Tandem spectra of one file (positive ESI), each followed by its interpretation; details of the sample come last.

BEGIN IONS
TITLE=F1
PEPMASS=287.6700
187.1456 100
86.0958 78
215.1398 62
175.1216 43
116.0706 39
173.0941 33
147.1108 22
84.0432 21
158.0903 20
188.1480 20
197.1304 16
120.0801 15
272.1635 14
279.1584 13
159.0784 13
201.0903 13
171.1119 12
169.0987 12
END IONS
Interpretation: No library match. Formula: undetermined. Small ions: 86.0958 C5H12N+. Often a marker: 86.0958 (leucine or isoleucine immonium); isomers are possible. Retention 1.8 min.

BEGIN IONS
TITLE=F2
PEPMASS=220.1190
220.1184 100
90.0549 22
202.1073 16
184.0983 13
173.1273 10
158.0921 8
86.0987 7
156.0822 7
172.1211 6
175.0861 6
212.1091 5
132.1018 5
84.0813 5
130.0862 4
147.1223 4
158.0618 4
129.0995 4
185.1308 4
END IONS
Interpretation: Tentative composition C9H18NO5+. Retention 1.6 min.
Annotated peaks: m/z 220.1184 C9H18NO5+ precursor; m/z 202.1073 C9H16NO4+ (H2O lost); m/z 184.0983 C9H14NO3+ (2 H2O lost); m/z 132.1018 C6H14NO2+ (C3H4O3 lost); m/z 130.0862 C6H12NO2+ (C3H6O3 lost); m/z 90.0549 C3H8NO2+; m/z 84.0813 C5H10N+
Possible structures for C9H17NO5 [M+H]+ (probability): pantothenic acid, CC(C)(CO)C(O)C(=O)NCCC(=O)O: 34%; Hyacinthacine c4, CC1C(O)C(O)C2C(O)C(O)C(CO)N12: 6%; Hyacinthacine c2, OCC1CC(O)C2C(O)C(O)C(CO)N12: 5%; not listed: 55%

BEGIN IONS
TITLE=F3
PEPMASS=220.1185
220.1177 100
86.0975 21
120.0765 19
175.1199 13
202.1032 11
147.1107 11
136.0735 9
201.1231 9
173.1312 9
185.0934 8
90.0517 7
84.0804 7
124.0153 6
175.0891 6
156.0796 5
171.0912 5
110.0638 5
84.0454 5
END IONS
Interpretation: Tentative composition C9H18NO5+. Retention 1.7 min.

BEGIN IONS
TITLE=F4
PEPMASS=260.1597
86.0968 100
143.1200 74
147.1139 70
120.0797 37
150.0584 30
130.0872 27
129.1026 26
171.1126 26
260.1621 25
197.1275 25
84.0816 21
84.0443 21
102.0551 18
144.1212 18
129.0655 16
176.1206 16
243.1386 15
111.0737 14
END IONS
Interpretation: Ion C11H22N3O4+, likely [M+H]+ of C11H21N3O4; structure open. Retention 1.7 min.
Annotated peaks: m/z 260.1621 C11H22N3O4+ precursor; m/z 197.1275 C10H17N2O2+ (CH5NO2 lost); m/z 171.1126 C8H15N2O2+ (C3H7NO2 lost); m/z 147.1139 C6H15N2O2+; m/z 130.0872 C6H12NO2+; m/z 129.1026 C6H13N2O+; m/z 129.0655 C5H9N2O2+; m/z 120.0797 C8H10N+; m/z 102.0551 C4H8NO2+; m/z 86.0968 C5H12N+; m/z 84.0816 C5H10N+; m/z 84.0443 C4H6NO+

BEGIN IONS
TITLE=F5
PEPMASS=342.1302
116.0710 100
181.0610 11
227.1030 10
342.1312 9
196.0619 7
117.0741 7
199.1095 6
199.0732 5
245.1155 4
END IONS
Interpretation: Tentative composition C14H20N3O7+. Retention 1.6 min.
Annotated peaks: m/z 342.1312 C14H20N3O7+ precursor; m/z 227.1030 C10H15N2O4+; m/z 199.1095 C9H15N2O3+; m/z 196.0619 C9H10NO4+; m/z 181.0610 C8H9N2O3+; m/z 116.0710 C5H10NO2+
Possible structures (probability): Glu-Asp-Pro, NC(CCC(=O)O)C(=O)NC(CC(=O)O)C(=O)N1CCCC1C(=O)O as [M+H-H2O]+: 9%; O=C(O)CC(NC(=O)C1CCC(=O)N1)C(=O)N1CCCC1C(=O)O as [M+H]+ (in silico): 3%; not listed: 88%

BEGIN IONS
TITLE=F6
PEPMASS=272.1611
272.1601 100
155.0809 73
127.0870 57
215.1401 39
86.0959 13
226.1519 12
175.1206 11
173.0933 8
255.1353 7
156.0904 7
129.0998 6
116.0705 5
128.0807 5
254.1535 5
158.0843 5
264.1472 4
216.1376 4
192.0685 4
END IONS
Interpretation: [M+H]+ of C12H21N3O4; probably Gly-Pro-Val, CC(C)C(NC(=O)C1CCCN1C(=O)CN)C(=O)O or a near isomer. Retention 1.6 min.
Annotated peaks: m/z 272.1601 C12H22N3O4+ precursor; m/z 255.1353 C12H19N2O4+ (NH3 lost); m/z 215.1401 C10H19N2O3+ (C2H3NO lost); m/z 173.0933 C7H13N2O3+ (C5H9NO lost); m/z 155.0809 C7H11N2O2+; m/z 128.0807 C5H10N3O+; m/z 127.0870 C6H11N2O+; m/z 116.0705 C5H10NO2+; m/z 86.0959 C5H12N+
Possible structures for C12H21N3O4 [M+H]+ (probability): Gly-Pro-Val, CC(C)C(NC(=O)C1CCCN1C(=O)CN)C(=O)O: 71%; not listed: 29%

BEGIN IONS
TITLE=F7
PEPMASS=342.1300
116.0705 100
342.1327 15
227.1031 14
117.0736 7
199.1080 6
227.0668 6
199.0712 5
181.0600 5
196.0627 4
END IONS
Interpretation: Tentative composition C14H20N3O7+. Retention 1.6 min.
Annotated peaks: m/z 227.1031 C10H15N2O4+; m/z 227.0668 C9H11N2O5+; m/z 199.1080 C9H15N2O3+; m/z 199.0712 C8H11N2O4+; m/z 181.0600 C8H9N2O3+; m/z 116.0705 C5H10NO2+
Possible structures (probability): Glu-Asp-Pro, NC(CCC(=O)O)C(=O)NC(CC(=O)O)C(=O)N1CCCC1C(=O)O as [M+H-H2O]+: 9%; O=C(O)CC(NC(=O)C1CCC(=O)N1)C(=O)N1CCCC1C(=O)O as [M+H]+ (in silico): 3%; not listed: 88%

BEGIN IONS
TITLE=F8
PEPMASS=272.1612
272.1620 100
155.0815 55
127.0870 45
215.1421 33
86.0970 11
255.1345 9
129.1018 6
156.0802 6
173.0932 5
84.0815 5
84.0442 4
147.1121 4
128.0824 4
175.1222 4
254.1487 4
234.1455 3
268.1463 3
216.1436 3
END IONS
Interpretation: Tentatively Gly-Pro-Val, CC(C)C(NC(=O)C1CCCN1C(=O)CN)C(=O)O or a related isomer (C12H21N3O4, [M+H]+). Retention 1.6 min.
Annotated peaks: m/z 272.1620 C12H22N3O4+ precursor; m/z 255.1345 C12H19N2O4+ (NH3 lost); m/z 254.1487 C12H20N3O3+ (H2O lost); m/z 234.1455 C9H20N3O4+ (C3H2 lost); m/z 175.1222 C11H15N2+ (CH7NO4 lost); m/z 173.0932 C7H13N2O3+ (C5H9NO lost); m/z 156.0802 C11H10N+; m/z 155.0815 C7H11N2O2+; m/z 147.1121 C6H15N2O2+; m/z 129.1018 C6H13N2O+; m/z 128.0824 C5H10N3O+; m/z 127.0870 C6H11N2O+; m/z 86.0970 C5H12N+; m/z 84.0815 C5H10N+; m/z 84.0442 C4H6NO+
Possible structures for C12H21N3O4 [M+H]+ (probability): Gly-Pro-Val, CC(C)C(NC(=O)C1CCCN1C(=O)CN)C(=O)O: 58%; not listed: 42%

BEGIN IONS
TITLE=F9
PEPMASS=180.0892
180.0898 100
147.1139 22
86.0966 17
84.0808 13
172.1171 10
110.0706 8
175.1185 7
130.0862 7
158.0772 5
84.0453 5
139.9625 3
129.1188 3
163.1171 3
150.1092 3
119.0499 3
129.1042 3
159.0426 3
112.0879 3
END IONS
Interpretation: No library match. Formula: undetermined. Small ions: 86.0966 C5H12N+, 84.0808 C5H10N+. Often a marker: 86.0966 (leucine or isoleucine immonium), 84.0808 (lysine or pipecolate immonium); isomers are possible. Retention 1.5 min.

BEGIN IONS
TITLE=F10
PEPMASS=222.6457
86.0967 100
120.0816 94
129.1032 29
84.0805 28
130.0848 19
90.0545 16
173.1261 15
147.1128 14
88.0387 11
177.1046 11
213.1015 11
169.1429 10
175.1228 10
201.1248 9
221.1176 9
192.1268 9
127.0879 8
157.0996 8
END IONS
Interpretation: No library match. Formula: undetermined. Retention 1.7 min.

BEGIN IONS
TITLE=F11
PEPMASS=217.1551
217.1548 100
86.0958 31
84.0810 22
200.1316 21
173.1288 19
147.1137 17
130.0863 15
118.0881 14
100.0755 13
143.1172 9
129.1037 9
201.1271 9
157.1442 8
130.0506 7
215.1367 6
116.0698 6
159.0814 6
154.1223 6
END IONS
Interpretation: Ion C10H21N2O3+, likely [M+H]+ of C10H20N2O3; structure open. Class: Carboxylic acids and derivatives. Retention 1.6 min.
Annotated peaks: m/z 217.1548 C10H21N2O3+ precursor; m/z 173.1288 C8H17N2O2+ (C2H4O lost); m/z 154.1223 C9H16NO+ (CH5NO2 lost); m/z 147.1137 C6H15N2O2+ (C4H6O lost); m/z 143.1172 C7H15N2O+ (C3H6O2 lost); m/z 130.0863 C6H12NO2+ (C4H9NO lost); m/z 130.0506 C5H8NO3+ (C5H13N lost); m/z 129.1037 C6H13N2O+ (C4H8O2 lost); m/z 116.0698 C5H10NO2+; m/z 100.0755 C5H10NO+; m/z 86.0958 C5H12N+; m/z 84.0810 C5H10N+

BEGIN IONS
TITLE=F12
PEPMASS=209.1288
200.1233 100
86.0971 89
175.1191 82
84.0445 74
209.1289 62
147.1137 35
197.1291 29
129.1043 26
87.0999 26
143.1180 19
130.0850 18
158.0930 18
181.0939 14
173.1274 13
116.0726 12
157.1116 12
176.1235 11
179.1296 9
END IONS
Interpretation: Tentative composition C11H17N2O2+. The call may need more than this one scan. Retention 1.7 min.

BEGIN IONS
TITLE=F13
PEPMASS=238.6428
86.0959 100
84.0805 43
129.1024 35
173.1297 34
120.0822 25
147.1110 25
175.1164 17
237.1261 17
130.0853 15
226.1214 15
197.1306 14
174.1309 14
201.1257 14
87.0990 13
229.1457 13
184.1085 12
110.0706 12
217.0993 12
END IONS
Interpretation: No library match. Formula: undetermined. Retention 1.6 min.

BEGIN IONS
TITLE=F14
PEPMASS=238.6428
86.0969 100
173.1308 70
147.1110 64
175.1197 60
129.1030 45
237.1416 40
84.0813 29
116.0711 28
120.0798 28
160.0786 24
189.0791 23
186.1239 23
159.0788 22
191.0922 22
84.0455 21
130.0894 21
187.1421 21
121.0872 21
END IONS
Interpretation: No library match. Formula: undetermined. Retention 1.7 min.

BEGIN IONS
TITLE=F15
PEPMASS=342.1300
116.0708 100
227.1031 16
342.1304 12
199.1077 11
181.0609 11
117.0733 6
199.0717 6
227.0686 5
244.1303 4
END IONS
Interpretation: Tentative composition C14H20N3O7+. Retention 1.6 min.
Annotated peaks: m/z 342.1304 C14H20N3O7+ precursor; m/z 244.1303 C10H18N3O4+ (C4H2O3 lost); m/z 227.1031 C10H15N2O4+; m/z 199.1077 C9H15N2O3+; m/z 199.0717 C8H11N2O4+; m/z 181.0609 C8H9N2O3+; m/z 116.0708 C5H10NO2+
Possible structures (probability): Glu-Asp-Pro, NC(CCC(=O)O)C(=O)NC(CC(=O)O)C(=O)N1CCCC1C(=O)O as [M+H-H2O]+: 9%; O=C(O)CC(NC(=O)C1CCC(=O)N1)C(=O)N1CCCC1C(=O)O as [M+H]+ (in silico): 3%; not listed: 88%

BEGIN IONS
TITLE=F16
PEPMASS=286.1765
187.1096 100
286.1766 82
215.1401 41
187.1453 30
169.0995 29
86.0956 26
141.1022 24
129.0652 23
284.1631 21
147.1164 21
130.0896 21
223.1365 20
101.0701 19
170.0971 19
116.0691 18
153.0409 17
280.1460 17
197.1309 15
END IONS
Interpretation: Tentatively Ala-Pro-Val, CC(N)C(=O)N1CCCC1C(=O)NC(C(=O)O)C(C)C or a related isomer (C13H23N3O4, [M+H]+). Class: Carboxylic acids and derivatives. A better scan would help confirm this. Retention 1.6 min.
Annotated peaks: m/z 286.1766 C13H24N3O4+ precursor; m/z 215.1401 C10H19N2O3+ (C3H5NO lost); m/z 187.1453 C9H19N2O2+ (C4H5NO2 lost); m/z 170.0971 C12H12N+; m/z 147.1164 C11H15+; m/z 141.1022 C7H13N2O+; m/z 129.0652 C5H9N2O2+; m/z 116.0691 C5H10NO2+; m/z 101.0701 C4H9N2O+; m/z 86.0956 C5H12N+
Possible structures for C13H23N3O4 [M+H]+ (probability): Ala-Pro-Val, CC(N)C(=O)N1CCCC1C(=O)NC(C(=O)O)C(C)C: 55%; not listed: 45%

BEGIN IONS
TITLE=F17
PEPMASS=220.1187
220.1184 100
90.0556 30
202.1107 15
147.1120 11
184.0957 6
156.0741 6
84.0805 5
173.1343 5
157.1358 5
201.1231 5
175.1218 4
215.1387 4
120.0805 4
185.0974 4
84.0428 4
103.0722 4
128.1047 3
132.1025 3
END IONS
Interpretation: Ion C9H18NO5+, likely [M+H]+ of C9H17NO5; structure open. Retention 1.7 min.

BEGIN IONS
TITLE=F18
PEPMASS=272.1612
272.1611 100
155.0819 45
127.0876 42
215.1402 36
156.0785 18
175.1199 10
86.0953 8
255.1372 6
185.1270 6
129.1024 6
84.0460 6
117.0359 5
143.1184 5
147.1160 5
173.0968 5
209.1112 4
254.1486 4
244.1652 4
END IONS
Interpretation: Tentatively Gly-Pro-Val, CC(C)C(NC(=O)C1CCCN1C(=O)CN)C(=O)O or a related isomer (C12H21N3O4, [M+H]+). Retention 1.6 min.
Annotated peaks: m/z 272.1611 C12H22N3O4+ precursor; m/z 254.1486 C12H20N3O3+ (H2O lost); m/z 244.1652 C11H22N3O3+ (CO lost); m/z 215.1402 C10H19N2O3+ (C2H3NO lost); m/z 185.1270 C9H17N2O2+ (C3H5NO2 lost); m/z 155.0819 C7H11N2O2+; m/z 147.1160 C11H15+; m/z 143.1184 C7H15N2O+; m/z 129.1024 C6H13N2O+; m/z 127.0876 C6H11N2O+; m/z 86.0953 C5H12N+; m/z 84.0460 C4H6NO+
Possible structures for C12H21N3O4 [M+H]+ (probability): Gly-Pro-Val, CC(C)C(NC(=O)C1CCCN1C(=O)CN)C(=O)O: 56%; not listed: 44%

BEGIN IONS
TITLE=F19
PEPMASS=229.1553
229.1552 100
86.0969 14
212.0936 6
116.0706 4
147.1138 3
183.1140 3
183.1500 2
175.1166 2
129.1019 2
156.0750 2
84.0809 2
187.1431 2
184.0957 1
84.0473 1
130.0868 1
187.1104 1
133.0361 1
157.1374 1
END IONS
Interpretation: Tentative composition C11H21N2O3+. Class: Carboxylic acids and derivatives. Retention 1.7 min.
Annotated peaks: m/z 229.1552 C11H21N2O3+ precursor; m/z 187.1431 C9H19N2O2+ (C2H2O lost); m/z 184.0957 C9H14NO3+ (C2H7N lost); m/z 183.1500 C10H19N2O+ (CH2O2 lost); m/z 183.1140 C9H15N2O2+ (C2H6O lost); m/z 147.1138 C6H15N2O2+ (C5H6O lost); m/z 130.0868 C6H12NO2+ (C5H9NO lost); m/z 129.1019 C6H13N2O+; m/z 116.0706 C5H10NO2+; m/z 86.0969 C5H12N+; m/z 84.0809 C5H10N+

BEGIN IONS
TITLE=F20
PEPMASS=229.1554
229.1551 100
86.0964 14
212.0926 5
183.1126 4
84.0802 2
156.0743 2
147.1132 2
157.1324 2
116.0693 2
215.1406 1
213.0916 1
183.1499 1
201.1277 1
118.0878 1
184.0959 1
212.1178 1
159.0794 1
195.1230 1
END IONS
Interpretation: Ion C11H21N2O3+, likely [M+H]+ of C11H20N2O3; structure open. Class: Carboxylic acids and derivatives. A better scan would help confirm this. Retention 1.6 min.
Annotated peaks: m/z 229.1551 C11H21N2O3+ precursor; m/z 215.1406 C10H19N2O3+ (CH2 lost); m/z 184.0959 C9H14NO3+ (C2H7N lost); m/z 183.1499 C10H19N2O+ (CH2O2 lost); m/z 183.1126 C9H15N2O2+ (C2H6O lost); m/z 157.1324 C8H17N2O+ (C3H4O2 lost); m/z 147.1132 C6H15N2O2+ (C5H6O lost); m/z 118.0878 C5H12NO2+; m/z 116.0693 C5H10NO2+; m/z 86.0964 C5H12N+; m/z 84.0802 C5H10N+

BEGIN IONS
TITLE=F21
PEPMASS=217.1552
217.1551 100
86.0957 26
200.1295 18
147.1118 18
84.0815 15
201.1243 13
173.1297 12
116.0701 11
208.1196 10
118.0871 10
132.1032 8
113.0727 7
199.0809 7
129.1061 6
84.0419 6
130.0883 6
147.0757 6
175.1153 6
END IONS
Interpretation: Ion C10H21N2O3+, likely [M+H]+ of C10H20N2O3; structure open. Class: Carboxylic acids and derivatives. Retention 1.5 min.
Annotated peaks: m/z 217.1551 C10H21N2O3+ precursor; m/z 201.1243 C9H17N2O3+ (CH4 lost); m/z 200.1295 C10H18NO3+ (NH3 lost); m/z 173.1297 C8H17N2O2+ (C2H4O lost); m/z 147.1118 C6H15N2O2+ (C4H6O lost); m/z 147.0757 C5H11N2O3+ (C5H10 lost); m/z 132.1032 C6H14NO2+ (C4H7NO lost); m/z 118.0871 C5H12NO2+ (C5H9NO lost); m/z 116.0701 C5H10NO2+; m/z 86.0957 C5H12N+; m/z 84.0815 C5H10N+

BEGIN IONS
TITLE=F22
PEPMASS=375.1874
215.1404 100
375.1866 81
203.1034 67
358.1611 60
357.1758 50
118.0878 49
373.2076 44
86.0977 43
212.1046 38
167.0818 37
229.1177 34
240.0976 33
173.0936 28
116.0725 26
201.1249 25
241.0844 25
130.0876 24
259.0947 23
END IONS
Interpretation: Ion C15H27N4O7+, likely [M+H]+ of C15H26N4O7; structure open. A better scan would help confirm this. Retention 1.6 min.
Annotated peaks: m/z 375.1866 C15H27N4O7+ precursor; m/z 358.1611 C15H24N3O7+ (NH3 lost); m/z 357.1758 C15H25N4O6+ (H2O lost); m/z 240.0976 C10H14N3O4+; m/z 229.1177 C10H17N2O4+; m/z 215.1404 C10H19N2O3+; m/z 203.1034 C8H15N2O4+; m/z 201.1249 C9H17N2O3+; m/z 173.0936 C7H13N2O3+; m/z 167.0818 C8H11N2O2+; m/z 130.0876 C6H12NO2+; m/z 118.0878 C5H12NO2+; m/z 86.0977 C5H12N+
Possible structures for C15H26N4O7 [M+H]+ (probability): Gln-Glu-Val, CC(C)C(NC(=O)C(CCC(=O)O)NC(=O)C(N)CCC(N)=O)C(=O)O: 31%; Glu-Gln-Val, CC(C)C(NC(=O)C(CCC(N)=O)NC(=O)C(N)CCC(=O)O)C(=O)O: 8%; not listed: 61%

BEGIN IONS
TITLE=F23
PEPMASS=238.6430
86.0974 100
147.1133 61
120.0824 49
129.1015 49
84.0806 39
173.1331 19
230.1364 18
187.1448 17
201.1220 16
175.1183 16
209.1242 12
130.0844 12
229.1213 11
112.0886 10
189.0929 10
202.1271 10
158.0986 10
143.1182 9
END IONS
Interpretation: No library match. Formula: undetermined. Retention 1.7 min.

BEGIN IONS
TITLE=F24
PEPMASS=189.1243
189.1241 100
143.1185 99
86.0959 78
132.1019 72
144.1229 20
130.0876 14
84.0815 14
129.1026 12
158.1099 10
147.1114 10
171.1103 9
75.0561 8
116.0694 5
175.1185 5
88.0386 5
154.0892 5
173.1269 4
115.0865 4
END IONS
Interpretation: [M+H]+ of C8H16N2O3; probably Gly-Leu, CC(C)CC(NC(=O)CN)C(=O)O or a near isomer. Class: Carboxylic acids and derivatives. Retention 1.6 min.
Annotated peaks: m/z 189.1241 C8H17N2O3+ precursor; m/z 147.1114 C6H15N2O2+ (C2H2O lost); m/z 143.1185 C7H15N2O+ (CH2O2 lost); m/z 132.1019 C6H14NO2+ (C2H3NO lost); m/z 130.0876 C6H12NO2+ (C2H5NO lost); m/z 129.1026 C6H13N2O+ (C2H4O2 lost); m/z 116.0694 C5H10NO2+ (C3H7NO lost); m/z 115.0865 C5H11N2O+ (C3H6O2 lost); m/z 88.0386 C3H6NO2+; m/z 86.0959 C5H12N+; m/z 84.0815 C5H10N+; m/z 75.0561 C2H7N2O+
Possible structures for C8H16N2O3 [M+H]+ (probability): Gly-Leu, CC(C)CC(NC(=O)CN)C(=O)O: 78%; Gly-Ile, CCC(C)C(NC(=O)CN)C(=O)O: 4%; not listed: 18%

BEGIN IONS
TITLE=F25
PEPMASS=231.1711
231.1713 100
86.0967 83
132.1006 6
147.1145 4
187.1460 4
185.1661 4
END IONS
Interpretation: Tentatively H-Ile-Val-OH, CCC(C)C(N)C(=O)NC(C(=O)O)C(C)C or a related isomer (C11H22N2O3, [M+H]+). Class: Carboxylic acids and derivatives. Retention 1.8 min.
Annotated peaks: m/z 231.1713 C11H23N2O3+ precursor; m/z 187.1460 C9H19N2O2+ (C2H4O lost); m/z 185.1661 C10H21N2O+ (CH2O2 lost); m/z 147.1145 C6H15N2O2+ (C5H8O lost); m/z 132.1006 C6H14NO2+ (C5H9NO lost); m/z 86.0967 C5H12N+
Possible structures for C11H22N2O3 [M+H]+ (probability): H-Ile-Val-OH, CCC(C)C(N)C(=O)NC(C(=O)O)C(C)C: 49%; Leucylvaline, CC(C)CC(N)C(=O)NC(C(=O)O)C(C)C: 6%; not listed: 45%

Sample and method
Organism or sample type: Mus musculus
Mass spectrometer: maXis
Study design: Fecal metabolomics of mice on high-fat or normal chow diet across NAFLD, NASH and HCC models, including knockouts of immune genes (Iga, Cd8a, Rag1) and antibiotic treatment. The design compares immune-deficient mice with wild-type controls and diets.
Time: 11 months
Material: feces
Method: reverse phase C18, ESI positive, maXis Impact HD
Extract: ethanol-water (9:1)
Treatment: high-fat diet
Health: NASH, obesity, HCC,CD8KO, ABX
Strain: C57Bl/6
Antibiotics: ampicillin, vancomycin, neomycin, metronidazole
Genotype: Cd8a knockout
Data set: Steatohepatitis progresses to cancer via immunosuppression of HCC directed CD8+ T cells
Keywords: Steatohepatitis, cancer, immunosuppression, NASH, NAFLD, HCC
